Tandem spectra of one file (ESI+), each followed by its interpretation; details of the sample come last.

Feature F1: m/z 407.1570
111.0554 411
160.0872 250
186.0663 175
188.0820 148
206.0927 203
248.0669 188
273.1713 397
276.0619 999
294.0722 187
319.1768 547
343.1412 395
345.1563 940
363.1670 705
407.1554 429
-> Mass differences fit CO2 to 363.1670, CH2O2 + H2O to 343.1412. Ranked ion formulas (unconfirmed): C18H23N4O7+ (score 0.61, explains 97%). The first would be C18H22N4O7 as [M+H]+. If C18H23N4O7+: fragment formulas: 363.1670 C17H23N4O5+, 345.1563 C17H21N4O4+, 343.1412 C17H19N4O4+, 319.1768 C16H23N4O3+, 294.0722 C12H12N3O6+, 276.0619 C12H10N3O5+, 273.1713 C15H21N4O+, 248.0669 C11H10N3O4+, 206.0927 C10H12N3O2+, 188.0820 C10H10N3O+, 186.0663 C10H8N3O+, 160.0872 C9H10N3+, 111.0554 C5H7N2O+. Retention time: 140 s.

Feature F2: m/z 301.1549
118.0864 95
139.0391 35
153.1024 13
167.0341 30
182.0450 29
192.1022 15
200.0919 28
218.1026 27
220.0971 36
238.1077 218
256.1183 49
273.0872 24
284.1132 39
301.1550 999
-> Composition C17H21N2O3+; not identified further. This scan alone may not settle the call. Retention time: 141 s.

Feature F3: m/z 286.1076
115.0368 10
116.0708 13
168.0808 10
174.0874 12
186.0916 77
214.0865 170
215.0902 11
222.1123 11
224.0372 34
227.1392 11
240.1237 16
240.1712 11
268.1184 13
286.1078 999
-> Best ion formula, uncertain: C16H16NO4+. Retention time: 141 s.
Fragment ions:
m/z 116.0708 C5H10NO2+
m/z 168.0808 C12H10N+
m/z 186.0916 C12H12NO+
m/z 214.0865 C13H12NO2+ loss of C3H4O2
m/z 286.1078 C16H16NO4+ precursor

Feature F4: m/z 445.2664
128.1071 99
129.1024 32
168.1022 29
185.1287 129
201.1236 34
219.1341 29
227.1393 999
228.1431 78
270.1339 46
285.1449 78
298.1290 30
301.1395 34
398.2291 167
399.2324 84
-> Best ion formula, uncertain: C20H37N4O7+. This scan alone may not settle the call. Retention time: 142 s.
Fragment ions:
m/z 128.1071 C7H14NO+
m/z 185.1287 C9H17N2O2+
m/z 227.1393 C11H19N2O3+
m/z 270.1339 C13H20NO5+
m/z 285.1449 C13H21N2O5+
m/z 398.2291 C19H32N3O6+ loss of CH5NO

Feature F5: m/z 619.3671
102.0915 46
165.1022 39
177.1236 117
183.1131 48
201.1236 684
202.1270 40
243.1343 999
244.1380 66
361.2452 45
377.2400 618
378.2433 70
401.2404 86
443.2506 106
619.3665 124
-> Tentatively CC(=O)N(O)CCCCCNC(=O)CCC(=O)N(O)CCCCCN(O)C(=O)CCC(=O)NCCCCCN(O)C(C)=O or a related isomer (C27H50N6O10, [M+H]+). Class: Fatty Acyls. Retention time: 142 s.
Fragment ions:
m/z 102.0915 C5H12NO+
m/z 177.1236 C7H17N2O3+
m/z 183.1131 C9H15N2O2+
m/z 201.1236 C9H17N2O3+
m/z 361.2452 C16H33N4O5+
m/z 377.2400 C16H33N4O6+
m/z 443.2506 C20H35N4O7+
m/z 619.3665 C27H51N6O10+ precursor

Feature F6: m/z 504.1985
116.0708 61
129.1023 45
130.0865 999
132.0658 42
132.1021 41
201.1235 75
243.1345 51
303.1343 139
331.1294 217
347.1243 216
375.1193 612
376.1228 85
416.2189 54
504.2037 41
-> By mass alone: 130.0865 C6H12NO2+, 116.0708 C5H10NO2+. Retention time: 143 s.

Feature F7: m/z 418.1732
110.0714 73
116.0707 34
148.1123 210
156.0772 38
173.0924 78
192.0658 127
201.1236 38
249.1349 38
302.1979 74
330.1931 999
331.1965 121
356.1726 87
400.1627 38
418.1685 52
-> By mass alone: 148.1123 C10H14N+. Retention time: 144 s.

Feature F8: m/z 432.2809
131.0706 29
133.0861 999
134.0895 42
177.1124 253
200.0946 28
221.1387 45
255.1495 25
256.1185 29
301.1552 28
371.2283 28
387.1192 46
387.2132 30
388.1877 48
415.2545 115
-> Likely Nonaethylene glycol, OCCOCCOCCOCCOCCOCCOCCOCCOCCO (C18H38O10, [M+NH4]+). Class: Organooxygen compounds. Retention time: 145 s.
Fragment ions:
m/z 133.0861 C6H13O3+ (*CCOCCOCCO)
m/z 177.1124 C8H17O4+ (*CCOCCOCCOCCO)
m/z 221.1387 C10H21O5+ (*CCOCCOCCOCCOCCO)
m/z 415.2545 C18H39O10+ loss of NH3
Candidates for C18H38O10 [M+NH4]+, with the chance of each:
Nonaethylene glycol, OCCOCCOCCOCCOCCOCCOCCOCCOCCO (0.89)
something else (0.11)

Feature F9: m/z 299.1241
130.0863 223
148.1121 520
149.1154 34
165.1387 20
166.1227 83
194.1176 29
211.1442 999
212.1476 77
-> Ranked ion formulas (unconfirmed): C13H19N2O6+ (score 0.81, explains 86%). The first would be C13H18N2O6 as [M+H]+. If C13H19N2O6+: assigned ions: 211.1442 C11H19N2O2+, 166.1227 C10H16NO+, 148.1121 C10H14N+, 130.0863 C6H12NO2+. Retention time: 149 s.

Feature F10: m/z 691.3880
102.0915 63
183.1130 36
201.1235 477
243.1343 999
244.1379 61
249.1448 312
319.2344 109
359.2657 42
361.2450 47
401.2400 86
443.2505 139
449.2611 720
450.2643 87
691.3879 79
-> C30H55N6O12+; most likely C30H54N6O12 as [M+H]+. No structure assigned. Retention time: 149 s.
Fragment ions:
m/z 102.0915 C5H12NO+
m/z 201.1235 C9H17N2O3+
m/z 319.2344 C14H31N4O4+
m/z 359.2657 C17H35N4O4+
m/z 361.2450 C16H33N4O5+
m/z 449.2611 C19H37N4O8+
m/z 691.3879 C30H55N6O12+ precursor

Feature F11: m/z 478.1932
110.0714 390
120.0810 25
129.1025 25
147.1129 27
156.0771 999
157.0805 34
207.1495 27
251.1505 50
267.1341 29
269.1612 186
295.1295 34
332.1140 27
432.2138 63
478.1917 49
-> Unknown. Retention time: 150 s.

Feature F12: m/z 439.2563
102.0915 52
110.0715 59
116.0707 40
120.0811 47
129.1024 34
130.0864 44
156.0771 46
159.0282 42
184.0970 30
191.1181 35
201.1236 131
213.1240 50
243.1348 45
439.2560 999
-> By mass alone: 120.0811 C8H10N+, 116.0707 C5H10NO2+. Possible markers: 120.0811 (phenylalanine immonium). Ranked ion formulas (unconfirmed): C21H35N4O6+ (score 0.23, explains 100%). Retention time: 152 s.

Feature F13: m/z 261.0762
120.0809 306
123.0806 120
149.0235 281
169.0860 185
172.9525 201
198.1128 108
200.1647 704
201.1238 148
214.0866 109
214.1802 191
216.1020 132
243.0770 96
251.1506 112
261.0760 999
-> No annotation. Retention time: 155 s.

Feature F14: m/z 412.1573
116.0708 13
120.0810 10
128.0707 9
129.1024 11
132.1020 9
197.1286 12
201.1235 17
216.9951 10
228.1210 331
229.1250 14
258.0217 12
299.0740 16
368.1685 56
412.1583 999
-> C17H27NNaO9+; most likely C17H27NO9 as [M+Na]+. No structure assigned. Another ion of the same compound would help confirm this. Retention time: 156 s.
Fragment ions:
m/z 228.1210 C9H19NNaO4+
m/z 299.0740 C11H16NaO8+
m/z 368.1685 C16H27NNaO7+ loss of CO2
m/z 412.1583 C17H27NNaO9+ precursor

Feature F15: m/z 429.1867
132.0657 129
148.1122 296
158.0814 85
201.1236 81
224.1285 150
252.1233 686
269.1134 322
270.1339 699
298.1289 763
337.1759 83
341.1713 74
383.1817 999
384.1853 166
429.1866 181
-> Mass differences fit CH2O2 to 383.1817. Ranked ion formulas (unconfirmed): C19H29N2O9+ (score 0.89, explains 95%). The first would be C19H28N2O9 as [M+H]+. If C19H29N2O9+: fragments: 383.1817 C18H27N2O7+, 341.1713 C16H25N2O6+, 337.1759 C17H25N2O5+, 298.1289 C14H20NO6+, 270.1339 C13H20NO5+, 269.1134 C12H17N2O5+, 252.1233 C13H18NO4+, 224.1285 C12H18NO3+, 201.1236 C9H17N2O3+, 158.0814 C7H12NO3+, 148.1122 C10H14N+, 132.0657 C5H10NO3+. Retention time: 157 s.

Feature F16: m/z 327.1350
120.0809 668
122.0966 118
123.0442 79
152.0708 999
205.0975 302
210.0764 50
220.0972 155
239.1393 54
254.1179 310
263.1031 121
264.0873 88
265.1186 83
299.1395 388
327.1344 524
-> C18H19N2O4+; most likely C18H18N2O4 as [M+H]+. No structure assigned. Class: Carboxylic acids and derivatives. Retention time: 158 s.
Fragment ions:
m/z 120.0809 C8H10N+
m/z 122.0966 C8H12N+
m/z 123.0442 C7H7O2+
m/z 152.0708 C8H10NO2+
m/z 205.0975 C11H13N2O2+
m/z 210.0764 C10H12NO4+
m/z 220.0972 C12H14NO3+
m/z 254.1179 C16H16NO2+ loss of C2H3NO2
m/z 263.1031 C13H15N2O4+ loss of C5H4
m/z 299.1395 C17H19N2O3+ loss of CO
m/z 327.1344 C18H19N2O4+ precursor
Candidates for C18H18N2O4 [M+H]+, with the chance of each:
O=C1NC(Cc2ccc(O)c(O)c2)C(=O)NC1Cc1ccccc1 (0.43)
something else (0.57)

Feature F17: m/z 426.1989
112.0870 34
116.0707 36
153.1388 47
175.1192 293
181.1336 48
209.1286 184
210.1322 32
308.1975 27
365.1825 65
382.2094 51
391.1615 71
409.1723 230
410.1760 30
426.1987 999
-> Best ion formula, uncertain: C18H28N5O7+. Retention time: 158 s.
Fragment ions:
m/z 112.0870 C5H10N3+
m/z 116.0707 C5H10NO2+
m/z 153.1388 C9H17N2+
m/z 175.1192 C6H15N4O2+
m/z 181.1336 C10H17N2O+
m/z 209.1286 C11H17N2O2+
m/z 308.1975 C16H26N3O3+
m/z 365.1825 C17H25N4O5+ loss of CH3NO2
m/z 382.2094 C17H28N5O5+ loss of CO2
m/z 391.1615 C18H23N4O6+ loss of H2O + NH3
m/z 409.1723 C18H25N4O7+ loss of NH3
m/z 426.1987 C18H28N5O7+ precursor

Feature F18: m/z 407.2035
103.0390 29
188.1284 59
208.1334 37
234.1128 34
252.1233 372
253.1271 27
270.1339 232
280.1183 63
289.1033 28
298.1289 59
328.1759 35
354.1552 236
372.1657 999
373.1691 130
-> Best ion formula, uncertain: C17H31N2O9+. Another ion of the same compound would help confirm this. Retention time: 159 s.
Fragment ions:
m/z 188.1284 C9H18NO3+
m/z 270.1339 C13H20NO5+
m/z 280.1183 C14H18NO5+
m/z 298.1289 C14H20NO6+
m/z 354.1552 C17H24NO7+ loss of 2 H2O + NH3
m/z 372.1657 C17H26NO8+ loss of H2O + NH3

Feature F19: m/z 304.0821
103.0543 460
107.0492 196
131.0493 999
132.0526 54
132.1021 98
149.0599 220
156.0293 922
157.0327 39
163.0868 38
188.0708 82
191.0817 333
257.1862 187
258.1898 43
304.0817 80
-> C15H14NO6+; most likely C15H13NO6 as [M+H]+. No structure assigned. Retention time: 162 s.
Fragment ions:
m/z 103.0543 C8H7+
m/z 107.0492 C7H7O+
m/z 131.0493 C9H7O+
m/z 149.0599 C9H9O2+
m/z 156.0293 C6H6NO4+
m/z 188.0708 C11H10NO2+
m/z 304.0817 C15H14NO6+ precursor

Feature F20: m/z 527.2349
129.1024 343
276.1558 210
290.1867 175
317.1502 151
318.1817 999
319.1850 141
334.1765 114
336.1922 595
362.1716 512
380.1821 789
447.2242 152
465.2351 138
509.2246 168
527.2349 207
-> Mass differences fit H2O to 509.2246. Ranked ion formulas (unconfirmed): C23H35N4O10+ (score 0.25, explains 100%). Retention time: 163 s.

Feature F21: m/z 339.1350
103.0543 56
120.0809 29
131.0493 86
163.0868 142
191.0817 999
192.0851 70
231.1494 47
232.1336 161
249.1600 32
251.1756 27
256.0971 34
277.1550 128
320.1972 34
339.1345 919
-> C19H19N2O4+; most likely C19H18N2O4 as [M+H]+. No structure assigned. This scan alone may not settle the call. Retention time: 166 s.
Fragment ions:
m/z 103.0543 C8H7+
m/z 131.0493 C9H7O+
m/z 163.0868 C9H11N2O+
m/z 191.0817 C10H11N2O2+
m/z 339.1345 C19H19N2O4+ precursor

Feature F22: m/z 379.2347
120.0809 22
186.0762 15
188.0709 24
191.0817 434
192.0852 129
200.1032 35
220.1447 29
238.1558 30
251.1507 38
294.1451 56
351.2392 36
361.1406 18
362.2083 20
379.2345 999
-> C19H31N4O4+; most likely C19H30N4O4 as [M+H]+. No structure assigned. Retention time: 169 s.
Fragment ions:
m/z 120.0809 C8H10N+
m/z 188.0709 C11H10NO2+
m/z 191.0817 C10H11N2O2+
m/z 200.1032 C8H14N3O3+
m/z 220.1447 C12H18N3O+
m/z 238.1558 C12H20N3O2+
m/z 251.1507 C12H19N4O2+
m/z 294.1451 C14H20N3O4+ loss of C5H11N
m/z 351.2392 C18H31N4O3+ loss of CO
m/z 362.2083 C19H28N3O4+ loss of NH3
m/z 379.2345 C19H31N4O4+ precursor

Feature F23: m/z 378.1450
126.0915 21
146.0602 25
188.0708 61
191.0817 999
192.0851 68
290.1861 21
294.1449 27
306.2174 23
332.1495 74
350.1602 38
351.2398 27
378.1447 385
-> Best ion formula, uncertain: C21H20N3O4+. Retention time: 171 s.
Fragment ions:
m/z 188.0708 C11H10NO2+
m/z 191.0817 C10H11N2O2+
m/z 378.1447 C21H20N3O4+ precursor

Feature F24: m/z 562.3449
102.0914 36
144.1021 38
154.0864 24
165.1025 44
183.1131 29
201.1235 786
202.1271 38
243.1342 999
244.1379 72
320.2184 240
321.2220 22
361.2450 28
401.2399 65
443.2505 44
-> Likely CC(=O)N(O)CCCCCNC(=O)CCC(=O)N(O)CCCCCNC(=O)CCC(=O)N(O)CCCCCO (C25H47N5O9, [M+H]+). Class: Fatty Acyls. Retention time: 171 s.
Fragment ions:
m/z 165.1025 C9H13N2O+
m/z 201.1235 C9H17N2O3+ (*CC(=O)NCCCCCN(O)C(C)=O)
m/z 243.1342 C11H19N2O4+
m/z 320.2184 C14H30N3O5+
m/z 401.2399 C18H33N4O6+ (*CC(=O)NCCCCCN(O)C(=O)CCC(=O)NCCCCCN(O)C(C)=O)
m/z 443.2505 C20H35N4O7+
Candidates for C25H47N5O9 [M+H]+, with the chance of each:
CC(=O)N(O)CCCCCNC(=O)CCC(=O)N(O)CCCCCNC(=O)CCC(=O)N(O)CCCCCO (0.74)
something else (0.26)

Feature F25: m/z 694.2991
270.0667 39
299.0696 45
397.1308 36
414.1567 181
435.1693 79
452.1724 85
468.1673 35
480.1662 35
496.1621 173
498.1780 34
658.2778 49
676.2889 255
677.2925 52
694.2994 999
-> Mass differences fit H2O to 676.2889, 2 H2O to 658.2778. Ranked ion formulas (unconfirmed): C39H45NNaO9+ (score 0.17, explains 95%). Retention time: 173 s.

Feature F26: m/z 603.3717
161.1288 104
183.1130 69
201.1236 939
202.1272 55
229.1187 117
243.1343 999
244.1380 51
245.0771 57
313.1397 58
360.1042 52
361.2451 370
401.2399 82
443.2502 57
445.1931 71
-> [M+H]+ of C27H50N6O9; probably CC(=O)NCCCCCN(O)C(=O)CCC(=O)NCCCCCN(O)C(=O)CCC(=O)NCCCCCN(O)C(C)=O or a near isomer. Class: Fatty Acyls. Retention time: 174 s.
Fragment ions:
m/z 161.1288 C7H17N2O2+
m/z 183.1130 C9H15N2O2+
m/z 201.1236 C9H17N2O3+
m/z 360.1042 C13H18N3O9+
m/z 361.2451 C16H33N4O5+
m/z 401.2399 C18H33N4O6+
m/z 443.2502 C20H35N4O7+
m/z 445.1931 C18H29N4O9+
Candidates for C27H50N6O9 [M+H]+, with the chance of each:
CC(=O)NCCCCCN(O)C(=O)CCC(=O)NCCCCCN(O)C(=O)CCC(=O)NCCCCCN(O)C(C)=O (0.18)
something else (0.82)

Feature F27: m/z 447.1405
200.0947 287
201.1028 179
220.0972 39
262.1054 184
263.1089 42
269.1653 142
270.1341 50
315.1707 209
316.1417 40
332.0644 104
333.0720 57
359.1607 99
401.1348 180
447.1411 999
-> Mass differences fit CH2O2 to 401.1348. Ranked ion formulas (unconfirmed): C21H23N2O9+ (score 0.70, explains 90%); C22H27N2O4S2+ (score 0.28, explains 97%). The first would be C21H22N2O9 as [M+H]+. If C21H23N2O9+: assigned ions: 401.1348 C20H21N2O7+, 359.1607 C19H23N2O5+, 333.0720 C15H13N2O7+, 315.1707 C18H23N2O3+, 269.1653 C17H21N2O+, 220.0972 C12H14NO3+, 201.1028 C12H13N2O+. Retention time: 176 s.

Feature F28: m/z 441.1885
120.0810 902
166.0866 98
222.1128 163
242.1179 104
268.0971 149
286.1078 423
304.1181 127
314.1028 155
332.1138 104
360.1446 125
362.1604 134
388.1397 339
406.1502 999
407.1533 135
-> Best ion formula, uncertain: C20H29N2O9+. Retention time: 178 s.
Fragment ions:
m/z 120.0810 C8H10N+
m/z 166.0866 C9H12NO2+
m/z 222.1128 C12H16NO3+
m/z 242.1179 C15H16NO2+
m/z 304.1181 C16H18NO5+
m/z 314.1028 C17H16NO5+
m/z 332.1138 C17H18NO6+
m/z 360.1446 C19H22NO6+ loss of CH7NO3
m/z 362.1604 C19H24NO6+ loss of CH5NO3
m/z 388.1397 C20H22NO7+ loss of 2 H2O + NH3
m/z 406.1502 C20H24NO8+ loss of H2O + NH3

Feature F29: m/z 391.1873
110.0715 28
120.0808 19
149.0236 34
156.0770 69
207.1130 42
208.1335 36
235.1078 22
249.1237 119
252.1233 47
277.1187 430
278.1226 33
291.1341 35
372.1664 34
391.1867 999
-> Best ion formula, uncertain: C20H27N2O6+. Retention time: 179 s.
Fragment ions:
m/z 120.0808 C8H10N+
m/z 149.0236 C8H5O3+
m/z 207.1130 C11H15N2O2+
m/z 208.1335 C12H18NO2+
m/z 235.1078 C12H15N2O3+
m/z 249.1237 C13H17N2O3+
m/z 252.1233 C13H18NO4+
m/z 277.1187 C14H17N2O4+
m/z 291.1341 C15H19N2O4+
m/z 391.1867 C20H27N2O6+ precursor

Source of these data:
Source: Actinobacteria bacterium OV320
Instrument: Q Exactive
Study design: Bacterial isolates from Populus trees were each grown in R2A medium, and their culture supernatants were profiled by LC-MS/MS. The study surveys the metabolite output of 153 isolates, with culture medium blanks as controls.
Extract: methanol-water (1:1)
Strain: Actinobacteria bacterium OV320
Medium: R2A
Method: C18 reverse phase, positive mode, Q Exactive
Material: culture supernatant
Project: Populus trees 153 microbial isolates
